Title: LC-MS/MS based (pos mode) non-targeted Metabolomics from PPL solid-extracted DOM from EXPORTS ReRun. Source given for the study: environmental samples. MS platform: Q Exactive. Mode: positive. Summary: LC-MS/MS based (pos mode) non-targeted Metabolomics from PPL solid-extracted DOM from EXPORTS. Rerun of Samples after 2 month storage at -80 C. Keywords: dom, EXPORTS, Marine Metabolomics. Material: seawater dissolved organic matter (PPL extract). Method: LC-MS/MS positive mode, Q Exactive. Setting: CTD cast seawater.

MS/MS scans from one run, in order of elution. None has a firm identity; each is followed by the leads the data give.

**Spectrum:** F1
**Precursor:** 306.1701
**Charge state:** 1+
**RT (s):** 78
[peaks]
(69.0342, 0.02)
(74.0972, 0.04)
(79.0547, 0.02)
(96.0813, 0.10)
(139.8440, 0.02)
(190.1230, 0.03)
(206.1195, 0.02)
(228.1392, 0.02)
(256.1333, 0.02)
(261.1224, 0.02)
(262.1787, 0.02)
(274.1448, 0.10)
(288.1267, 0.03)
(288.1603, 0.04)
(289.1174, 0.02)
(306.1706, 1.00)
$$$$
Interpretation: Ion formula probably C17H24NO4+.
Peak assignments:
  306.1706 C17H24NO4+ (precursor)
  288.1603 C17H22NO3+ (loss of H2O)
  274.1448 C16H20NO3+ (loss of CH4O)
  256.1333 C16H18NO2+ (loss of CH6O2)
  228.1392 C15H18NO+ (loss of C2H6O3)
  190.1230 C12H16NO+ (loss of C5H8O3)
  96.0813 C6H10N+
  79.0547 C6H7+
  74.0972 C4H12N+
  69.0342 C4H5O+

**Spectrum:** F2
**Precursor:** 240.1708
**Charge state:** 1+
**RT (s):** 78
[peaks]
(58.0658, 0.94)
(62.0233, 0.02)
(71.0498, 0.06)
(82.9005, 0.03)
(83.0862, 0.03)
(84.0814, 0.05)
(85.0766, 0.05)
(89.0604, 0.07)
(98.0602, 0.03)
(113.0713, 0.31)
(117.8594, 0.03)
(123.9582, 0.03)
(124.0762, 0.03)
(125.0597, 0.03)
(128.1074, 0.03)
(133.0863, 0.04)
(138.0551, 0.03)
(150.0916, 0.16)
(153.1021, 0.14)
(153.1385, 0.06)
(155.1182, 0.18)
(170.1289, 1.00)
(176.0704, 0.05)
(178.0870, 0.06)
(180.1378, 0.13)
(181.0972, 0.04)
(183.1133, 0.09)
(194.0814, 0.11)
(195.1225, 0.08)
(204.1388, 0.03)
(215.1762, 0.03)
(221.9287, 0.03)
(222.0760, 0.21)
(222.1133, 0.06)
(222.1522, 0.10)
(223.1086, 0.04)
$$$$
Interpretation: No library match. No confident formula. Fragments with one fitting formula: 170.1289 C8H16N3O+, 155.1182 C8H15N2O+, 150.0916 C9H12NO+, 113.0713 C5H9N2O+, 89.0604 C4H9O2+, 85.0766 C4H9N2+, 71.0498 C4H7O+.

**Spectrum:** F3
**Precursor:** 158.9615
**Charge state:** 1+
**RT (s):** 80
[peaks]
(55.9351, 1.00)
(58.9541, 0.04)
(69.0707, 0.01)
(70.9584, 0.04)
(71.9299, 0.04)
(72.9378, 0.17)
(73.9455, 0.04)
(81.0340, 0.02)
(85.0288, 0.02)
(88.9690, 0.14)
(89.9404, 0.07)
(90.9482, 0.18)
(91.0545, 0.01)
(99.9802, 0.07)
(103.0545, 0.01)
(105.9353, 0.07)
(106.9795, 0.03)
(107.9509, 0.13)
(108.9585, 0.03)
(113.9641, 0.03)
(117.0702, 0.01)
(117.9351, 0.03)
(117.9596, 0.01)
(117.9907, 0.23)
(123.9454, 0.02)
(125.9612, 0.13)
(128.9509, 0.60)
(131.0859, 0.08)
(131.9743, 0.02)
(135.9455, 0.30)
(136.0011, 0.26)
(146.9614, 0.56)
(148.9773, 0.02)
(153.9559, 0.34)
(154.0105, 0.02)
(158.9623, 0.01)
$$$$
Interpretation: Reads as inorganic or metal-containing ion.

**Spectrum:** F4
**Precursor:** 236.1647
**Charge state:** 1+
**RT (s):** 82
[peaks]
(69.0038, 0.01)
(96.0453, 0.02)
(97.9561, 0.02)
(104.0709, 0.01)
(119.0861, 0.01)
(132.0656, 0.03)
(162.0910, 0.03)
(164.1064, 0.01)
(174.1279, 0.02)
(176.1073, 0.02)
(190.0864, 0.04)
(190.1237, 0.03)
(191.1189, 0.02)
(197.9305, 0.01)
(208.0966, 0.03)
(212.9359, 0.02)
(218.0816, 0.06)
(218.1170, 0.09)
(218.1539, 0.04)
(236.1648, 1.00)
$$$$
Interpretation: Ion formula probably C14H22NO2+.

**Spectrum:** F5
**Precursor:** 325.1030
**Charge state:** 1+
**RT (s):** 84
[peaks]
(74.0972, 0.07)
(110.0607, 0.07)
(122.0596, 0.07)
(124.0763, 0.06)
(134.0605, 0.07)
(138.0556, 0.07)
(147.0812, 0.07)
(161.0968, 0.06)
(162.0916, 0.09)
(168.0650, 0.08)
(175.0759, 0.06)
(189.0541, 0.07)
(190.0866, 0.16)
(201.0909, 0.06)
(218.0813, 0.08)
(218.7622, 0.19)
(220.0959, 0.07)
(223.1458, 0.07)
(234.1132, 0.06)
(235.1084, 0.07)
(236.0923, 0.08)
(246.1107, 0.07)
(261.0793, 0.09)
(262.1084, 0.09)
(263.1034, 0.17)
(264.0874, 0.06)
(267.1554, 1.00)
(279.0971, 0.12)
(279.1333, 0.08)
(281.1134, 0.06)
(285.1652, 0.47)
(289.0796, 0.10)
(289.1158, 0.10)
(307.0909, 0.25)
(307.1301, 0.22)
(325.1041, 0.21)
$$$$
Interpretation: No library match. No confident formula. Neutral losses: CH2O2 to 279.0971. Fragments with one fitting formula: 138.0556 C7H8NO2+, 124.0763 C7H10NO+, 110.0607 C6H8NO+.

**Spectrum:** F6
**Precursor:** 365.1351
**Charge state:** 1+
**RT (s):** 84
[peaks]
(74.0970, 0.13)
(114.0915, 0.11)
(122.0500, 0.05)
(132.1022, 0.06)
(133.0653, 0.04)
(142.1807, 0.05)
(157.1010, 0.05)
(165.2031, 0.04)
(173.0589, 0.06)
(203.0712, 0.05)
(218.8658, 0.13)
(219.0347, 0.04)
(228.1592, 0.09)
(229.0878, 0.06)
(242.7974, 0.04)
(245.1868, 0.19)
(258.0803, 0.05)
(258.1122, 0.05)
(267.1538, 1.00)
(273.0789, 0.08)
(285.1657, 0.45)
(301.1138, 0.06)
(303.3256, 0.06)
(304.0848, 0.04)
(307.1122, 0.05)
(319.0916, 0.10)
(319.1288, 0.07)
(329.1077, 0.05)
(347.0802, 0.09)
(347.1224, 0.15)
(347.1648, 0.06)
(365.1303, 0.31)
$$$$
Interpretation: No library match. No confident formula. Fragments with one fitting formula: 132.1022 C6H14NO2+, 114.0915 C6H12NO+, 74.0970 C4H12N+.

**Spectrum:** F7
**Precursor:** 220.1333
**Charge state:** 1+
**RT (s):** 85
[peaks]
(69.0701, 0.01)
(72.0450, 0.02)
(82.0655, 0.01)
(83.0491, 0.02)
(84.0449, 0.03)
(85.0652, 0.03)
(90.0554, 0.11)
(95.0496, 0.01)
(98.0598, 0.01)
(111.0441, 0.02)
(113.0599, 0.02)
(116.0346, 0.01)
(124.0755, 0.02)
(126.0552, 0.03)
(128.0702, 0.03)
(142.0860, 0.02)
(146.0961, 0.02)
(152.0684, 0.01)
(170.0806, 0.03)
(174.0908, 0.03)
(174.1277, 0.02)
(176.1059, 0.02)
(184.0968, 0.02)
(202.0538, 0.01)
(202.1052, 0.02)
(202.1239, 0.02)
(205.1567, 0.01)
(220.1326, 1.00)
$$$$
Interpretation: C13H18NO2+; most likely C13H17NO2 as [M+H]+. No structure assigned.
Peak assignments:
  220.1326 C13H18NO2+ (precursor)
  202.1239 C13H16NO+ (loss of H2O)
  174.1277 C12H16N+ (loss of CH2O2)
  146.0961 C10H12N+ (loss of C3H6O2)
  142.0860 C7H12NO2+ (loss of C6H6)
  128.0702 C6H10NO2+ (loss of C7H8)
  126.0552 C6H8NO2+ (loss of C7H10)
  124.0755 C7H10NO+ (loss of C6H8O)
  113.0599 C6H9O2+ (loss of C7H9N)
  111.0441 C6H7O2+ (loss of C7H11N)
  98.0598 C5H8NO+ (loss of C8H10O)
  95.0496 C6H7O+ (loss of C7H11NO)
  90.0554 C3H8NO2+ (loss of C10H10)
  85.0652 C5H9O+ (loss of C8H9NO)
  84.0449 C4H6NO+ (loss of C9H12O)
  83.0491 C5H7O+ (loss of C8H11NO)
  82.0655 C5H8N+ (loss of C8H10O2)
  72.0450 C3H6NO+ (loss of C10H12O)
  69.0701 C5H9+ (loss of C8H9NO2)

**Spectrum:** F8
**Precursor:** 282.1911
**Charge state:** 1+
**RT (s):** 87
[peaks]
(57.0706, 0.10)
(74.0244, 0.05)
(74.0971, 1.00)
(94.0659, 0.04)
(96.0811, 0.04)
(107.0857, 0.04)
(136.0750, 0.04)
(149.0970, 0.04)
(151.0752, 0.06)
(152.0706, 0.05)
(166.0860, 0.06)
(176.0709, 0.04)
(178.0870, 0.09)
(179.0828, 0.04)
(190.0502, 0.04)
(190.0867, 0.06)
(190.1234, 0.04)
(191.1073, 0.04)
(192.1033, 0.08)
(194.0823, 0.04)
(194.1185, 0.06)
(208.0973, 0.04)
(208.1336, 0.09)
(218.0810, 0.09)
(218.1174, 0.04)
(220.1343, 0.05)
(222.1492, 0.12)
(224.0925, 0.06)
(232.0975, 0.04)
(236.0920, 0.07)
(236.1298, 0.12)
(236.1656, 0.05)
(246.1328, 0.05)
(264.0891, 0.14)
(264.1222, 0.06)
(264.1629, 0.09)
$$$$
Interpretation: Ion formula probably C12H28NO6+. The call may need more than this one scan.
Peak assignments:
  194.1185 C11H16NO2+ (loss of CH12O4)
  166.0860 C9H12NO2+ (loss of C3H16O4)
  152.0706 C8H10NO2+ (loss of C4H18O4)
  151.0752 C9H11O2+ (loss of C3H17NO4)
  107.0857 C8H11+ (loss of C4H17NO6)
  57.0706 C4H9+

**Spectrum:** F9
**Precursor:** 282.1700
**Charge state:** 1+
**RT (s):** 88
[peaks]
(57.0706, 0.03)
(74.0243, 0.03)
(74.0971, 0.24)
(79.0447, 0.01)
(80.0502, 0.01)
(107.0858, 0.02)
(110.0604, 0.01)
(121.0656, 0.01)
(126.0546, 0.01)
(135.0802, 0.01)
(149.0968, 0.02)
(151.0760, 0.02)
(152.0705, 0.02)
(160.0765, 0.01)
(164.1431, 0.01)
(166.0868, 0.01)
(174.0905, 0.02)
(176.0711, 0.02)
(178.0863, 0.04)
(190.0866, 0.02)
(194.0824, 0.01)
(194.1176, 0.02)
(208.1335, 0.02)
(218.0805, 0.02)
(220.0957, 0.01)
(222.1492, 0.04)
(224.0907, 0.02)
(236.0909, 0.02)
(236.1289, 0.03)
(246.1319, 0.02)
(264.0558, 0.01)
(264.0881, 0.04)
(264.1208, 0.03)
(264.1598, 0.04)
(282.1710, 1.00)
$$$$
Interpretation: C15H24NO4+; most likely C15H23NO4 as [M+H]+. No structure assigned.
Peak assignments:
  282.1710 C15H24NO4+ (precursor)
  264.1598 C15H22NO3+ (loss of H2O)
  236.1289 C13H18NO3+ (loss of C2H6O)
  222.1492 C13H20NO2+ (loss of C2H4O2)
  208.1335 C12H18NO2+ (loss of C3H6O2)
  194.1176 C11H16NO2+ (loss of C4H8O2)
  194.0824 C10H12NO3+ (loss of C5H12O)
  178.0863 C10H12NO2+ (loss of C5H12O2)
  166.0868 C9H12NO2+ (loss of C6H12O2)
  164.1431 C11H18N+ (loss of C4H6O4)
  152.0705 C8H10NO2+ (loss of C7H14O2)
  151.0760 C9H11O2+ (loss of C6H13NO2)
  149.0968 C10H13O+ (loss of C5H11NO3)
  135.0802 C9H11O+ (loss of C6H13NO3)
  126.0546 C6H8NO2+ (loss of C9H16O2)
  121.0656 C8H9O+ (loss of C7H15NO3)
  110.0604 C6H8NO+ (loss of C9H16O3)
  107.0858 C8H11+ (loss of C7H13NO4)
  80.0502 C5H6N+
  74.0971 C4H12N+
  74.0243 C2H4NO2+
  57.0706 C4H9+

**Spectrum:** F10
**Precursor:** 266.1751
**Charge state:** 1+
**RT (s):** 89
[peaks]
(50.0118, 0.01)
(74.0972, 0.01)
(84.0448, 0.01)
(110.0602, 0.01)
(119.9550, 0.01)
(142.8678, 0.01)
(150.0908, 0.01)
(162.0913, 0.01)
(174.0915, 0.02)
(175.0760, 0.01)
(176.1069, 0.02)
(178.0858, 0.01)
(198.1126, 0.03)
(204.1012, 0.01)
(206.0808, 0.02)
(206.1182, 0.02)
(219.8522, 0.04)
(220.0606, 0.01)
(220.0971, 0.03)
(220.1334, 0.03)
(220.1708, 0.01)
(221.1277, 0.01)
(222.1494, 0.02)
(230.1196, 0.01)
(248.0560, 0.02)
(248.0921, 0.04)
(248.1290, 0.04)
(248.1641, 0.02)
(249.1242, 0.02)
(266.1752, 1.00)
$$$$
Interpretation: Composition C15H24NO3+; not identified further.

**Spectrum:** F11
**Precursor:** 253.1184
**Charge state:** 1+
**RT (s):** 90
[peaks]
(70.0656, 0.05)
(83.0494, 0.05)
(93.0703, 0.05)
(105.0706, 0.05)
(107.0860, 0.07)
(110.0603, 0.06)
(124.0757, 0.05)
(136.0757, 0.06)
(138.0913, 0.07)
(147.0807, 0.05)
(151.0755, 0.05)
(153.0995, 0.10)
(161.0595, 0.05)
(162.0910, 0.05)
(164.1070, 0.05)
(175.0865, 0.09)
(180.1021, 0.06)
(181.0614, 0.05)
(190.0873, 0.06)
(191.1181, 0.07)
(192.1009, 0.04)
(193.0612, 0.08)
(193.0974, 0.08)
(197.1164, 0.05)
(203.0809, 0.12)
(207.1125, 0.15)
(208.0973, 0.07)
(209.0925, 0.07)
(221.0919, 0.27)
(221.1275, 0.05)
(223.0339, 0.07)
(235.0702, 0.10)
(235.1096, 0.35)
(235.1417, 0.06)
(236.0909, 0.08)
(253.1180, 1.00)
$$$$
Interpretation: C12H17N2O4+; most likely C12H16N2O4 as [M+H]+. No structure assigned.
Peak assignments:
  253.1180 C12H17N2O4+ (precursor)
  221.0919 C11H13N2O3+ (loss of CH4O)
  209.0925 C10H13N2O3+ (loss of C2H4O)
  208.0973 C11H14NO3+ (loss of CH3NO)
  207.1125 C11H15N2O2+ (loss of CH2O2)
  193.0974 C10H13N2O2+ (loss of C2H4O2)
  193.0612 C9H9N2O3+ (loss of C3H8O)
  191.1181 C11H15N2O+ (loss of CH2O3)
  190.0873 C11H12NO2+ (loss of CH5NO2)
  181.0614 C8H9N2O3+ (loss of C4H8O)
  180.1021 C10H14NO2+ (loss of C2H3NO2)
  175.0865 C10H11N2O+ (loss of C2H6O3)
  164.1070 C10H14NO+ (loss of C2H3NO3)
  162.0910 C10H12NO+ (loss of C2H5NO3)
  161.0595 C10H9O2+ (loss of C2H8N2O2)
  151.0755 C9H11O2+ (loss of C3H6N2O2)
  147.0807 C10H11O+ (loss of C2H6N2O3)
  138.0913 C8H12NO+ (loss of C4H5NO3)
  136.0757 C8H10NO+ (loss of C4H7NO3)
  124.0757 C7H10NO+ (loss of C5H7NO3)
  110.0603 C6H8NO+ (loss of C6H9NO3)
  107.0860 C8H11+ (loss of C4H6N2O4)
  105.0706 C8H9+ (loss of C4H8N2O4)
  93.0703 C7H9+ (loss of C5H8N2O4)
  83.0494 C5H7O+ (loss of C7H10N2O3)
  70.0656 C4H8N+ (loss of C8H9NO4)

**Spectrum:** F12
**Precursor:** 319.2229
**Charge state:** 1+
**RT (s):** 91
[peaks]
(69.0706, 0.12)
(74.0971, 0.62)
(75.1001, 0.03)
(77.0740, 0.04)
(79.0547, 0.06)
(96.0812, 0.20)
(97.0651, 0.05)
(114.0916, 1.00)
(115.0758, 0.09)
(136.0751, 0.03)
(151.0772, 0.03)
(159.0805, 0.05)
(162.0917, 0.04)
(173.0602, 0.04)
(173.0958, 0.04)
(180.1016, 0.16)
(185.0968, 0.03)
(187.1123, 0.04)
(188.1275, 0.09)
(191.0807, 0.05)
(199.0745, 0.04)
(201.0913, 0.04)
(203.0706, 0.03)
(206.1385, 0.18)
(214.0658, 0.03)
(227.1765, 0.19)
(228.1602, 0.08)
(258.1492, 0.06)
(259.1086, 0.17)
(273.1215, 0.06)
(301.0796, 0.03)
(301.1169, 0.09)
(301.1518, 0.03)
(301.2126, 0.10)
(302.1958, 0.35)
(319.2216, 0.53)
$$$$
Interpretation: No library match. No confident formula. Neutral losses: H2O to 301.2126. Fragments with one fitting formula: 115.0758 C6H11O2+, 114.0916 C6H12NO+, 97.0651 C6H9O+, 96.0812 C6H10N+, 79.0547 C6H7+, 74.0971 C4H12N+.

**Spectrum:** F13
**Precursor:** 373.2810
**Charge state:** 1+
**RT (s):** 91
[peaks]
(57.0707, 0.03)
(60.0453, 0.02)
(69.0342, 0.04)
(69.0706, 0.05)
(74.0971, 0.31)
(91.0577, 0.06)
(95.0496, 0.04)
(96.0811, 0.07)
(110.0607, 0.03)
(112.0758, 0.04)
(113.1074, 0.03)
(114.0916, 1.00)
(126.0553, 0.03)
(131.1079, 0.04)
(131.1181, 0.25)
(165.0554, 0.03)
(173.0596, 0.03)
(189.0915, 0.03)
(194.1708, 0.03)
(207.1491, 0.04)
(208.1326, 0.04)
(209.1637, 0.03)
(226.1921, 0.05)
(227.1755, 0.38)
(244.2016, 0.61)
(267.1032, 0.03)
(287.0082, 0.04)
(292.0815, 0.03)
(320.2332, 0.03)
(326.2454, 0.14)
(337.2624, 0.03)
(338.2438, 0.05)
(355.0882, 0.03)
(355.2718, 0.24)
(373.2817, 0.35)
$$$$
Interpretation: C18H37N4O4+; most likely C18H36N4O4 as [M+H]+. No structure assigned.
Peak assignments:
  373.2817 C18H37N4O4+ (precursor)
  355.2718 C18H35N4O3+ (loss of H2O)
  338.2438 C18H32N3O3+ (loss of H2O + NH3)
  326.2454 C17H32N3O3+ (loss of CH5NO)
  227.1755 C12H23N2O2+ (loss of C6H14N2O2)
  226.1921 C12H24N3O+ (loss of C6H13NO3)
  131.1181 C6H15N2O+
  114.0916 C6H12NO+
  112.0758 C6H10NO+
  96.0811 C6H10N+
  95.0496 C6H7O+
  74.0971 C4H12N+
  69.0706 C5H9+

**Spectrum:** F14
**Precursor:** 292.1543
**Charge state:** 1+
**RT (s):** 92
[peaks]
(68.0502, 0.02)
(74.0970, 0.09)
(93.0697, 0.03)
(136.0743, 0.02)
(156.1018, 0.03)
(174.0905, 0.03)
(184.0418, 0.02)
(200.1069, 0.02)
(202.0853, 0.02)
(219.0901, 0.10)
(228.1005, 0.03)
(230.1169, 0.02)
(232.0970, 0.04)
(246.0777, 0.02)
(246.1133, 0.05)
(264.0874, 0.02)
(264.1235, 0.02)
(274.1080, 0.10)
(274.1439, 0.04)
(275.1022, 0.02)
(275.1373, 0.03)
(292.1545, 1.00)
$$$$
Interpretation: Ion formula probably C16H22NO4+.
Peak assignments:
  292.1545 C16H22NO4+ (precursor)
  274.1439 C16H20NO3+ (loss of H2O)
  264.1235 C14H18NO4+ (loss of C2H4)
  246.1133 C14H16NO3+ (loss of C2H6O)
  232.0970 C13H14NO3+ (loss of C3H8O)
  219.0901 C12H13NO3+•
  200.1069 C13H14NO+ (loss of C3H8O3)
  156.1018 C8H14NO2+ (loss of C8H8O2)
  93.0697 C7H9+ (loss of C9H13NO4)
  74.0970 C4H12N+
  68.0502 C4H6N+

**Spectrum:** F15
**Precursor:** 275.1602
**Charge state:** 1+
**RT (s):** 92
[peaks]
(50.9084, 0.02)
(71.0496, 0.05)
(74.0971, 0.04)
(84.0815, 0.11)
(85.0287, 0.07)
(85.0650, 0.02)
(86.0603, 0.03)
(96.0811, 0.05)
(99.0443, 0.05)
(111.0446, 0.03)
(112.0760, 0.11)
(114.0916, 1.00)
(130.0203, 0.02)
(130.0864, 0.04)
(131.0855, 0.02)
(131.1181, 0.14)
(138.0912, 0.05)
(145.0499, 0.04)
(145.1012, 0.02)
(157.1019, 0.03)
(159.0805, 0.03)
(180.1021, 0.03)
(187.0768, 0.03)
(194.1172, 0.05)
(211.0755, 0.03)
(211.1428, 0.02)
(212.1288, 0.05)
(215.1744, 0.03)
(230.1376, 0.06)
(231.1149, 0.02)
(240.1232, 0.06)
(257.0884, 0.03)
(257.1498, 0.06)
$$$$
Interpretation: Tentatively CC(=O)NCCCCNC(CCCC(=O)O)C(=O)O or a related isomer (C12H22N2O5, [M+H]+).
Chance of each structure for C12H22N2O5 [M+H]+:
  CC(=O)NCCCCNC(CCCC(=O)O)C(=O)O: 0.34
  2-(6-aminohexanoylamino)hexanedioic acid, NCCCCCC(=O)NC(CCCC(=O)O)C(=O)O: 0.14
  other: 0.52
Peak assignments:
  257.1498 C12H21N2O4+ (loss of H2O)
  240.1232 C12H18NO4+ (loss of H2O + NH3)
  212.1288 C11H18NO3+ (loss of CH5NO2)
  194.1172 C11H16NO2+ (loss of CH7NO3)
  145.0499 C6H9O4+ (loss of C6H14N2O)
  138.0912 C8H12NO+ (loss of C4H11NO4)
  131.1181 C6H15N2O+ (loss of C6H8O4)
  114.0916 C6H12NO+ (loss of C6H11NO4)
  112.0760 C6H10NO+ (loss of C6H13NO4)
  99.0443 C5H7O2+ (loss of C7H16N2O3)
  96.0811 C6H10N+ (loss of C6H13NO5)
  85.0287 C4H5O2+ (loss of C8H18N2O3)
  84.0815 C5H10N+ (loss of C7H13NO5)
  74.0971 C4H12N+
  71.0496 C4H7O+

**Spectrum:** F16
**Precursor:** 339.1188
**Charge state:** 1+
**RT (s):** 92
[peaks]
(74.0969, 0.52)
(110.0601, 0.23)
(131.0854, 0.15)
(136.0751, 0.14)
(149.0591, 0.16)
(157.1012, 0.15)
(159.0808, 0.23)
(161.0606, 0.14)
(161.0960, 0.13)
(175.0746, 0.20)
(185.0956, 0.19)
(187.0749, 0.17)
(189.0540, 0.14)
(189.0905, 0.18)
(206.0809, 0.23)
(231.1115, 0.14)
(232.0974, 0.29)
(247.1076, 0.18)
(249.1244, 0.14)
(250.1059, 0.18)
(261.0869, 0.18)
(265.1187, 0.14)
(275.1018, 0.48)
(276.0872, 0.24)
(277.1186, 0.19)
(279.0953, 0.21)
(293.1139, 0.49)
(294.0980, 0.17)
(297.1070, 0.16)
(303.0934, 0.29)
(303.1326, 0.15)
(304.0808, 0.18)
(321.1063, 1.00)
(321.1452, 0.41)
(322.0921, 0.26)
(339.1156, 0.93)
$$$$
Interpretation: Ion formula probably C15H19N2O7+. This scan alone may not settle the call.
Chance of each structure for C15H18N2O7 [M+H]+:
  COc1cc(N2C(=O)NC(CCC(=O)O)C2=O)cc(OC)c1OC: 0.13
  other: 0.87
Peak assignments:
  322.0921 C15H16NO7+ (loss of NH3)
  294.0980 C14H16NO6+ (loss of CH3NO)
  293.1139 C14H17N2O5+ (loss of CH2O2)
  277.1186 C14H17N2O4+ (loss of CH2O3)
  276.0872 C14H14NO5+ (loss of CH5NO2)
  265.1187 C13H17N2O4+ (loss of C2H2O3)
  261.0869 C13H13N2O4+ (loss of C2H6O3)
  249.1244 C13H17N2O3+ (loss of C2H2O4)
  247.1076 C13H15N2O3+ (loss of C2H4O4)
  232.0974 C13H14NO3+ (loss of C2H5NO4)
  206.0809 C11H12NO3+ (loss of C4H7NO4)
  187.0749 C12H11O2+ (loss of C3H8N2O5)
  185.0956 C13H13O+ (loss of C2H6N2O6)
  161.0960 C11H13O+ (loss of C4H6N2O6)
  161.0606 C10H9O2+ (loss of C5H10N2O5)
  159.0808 C11H11O+ (loss of C4H8N2O6)
  157.1012 C12H13+ (loss of C3H6N2O7)
  136.0751 C8H10NO+
  131.0854 C10H11+
  110.0601 C6H8NO+
  74.0969 C4H12N+
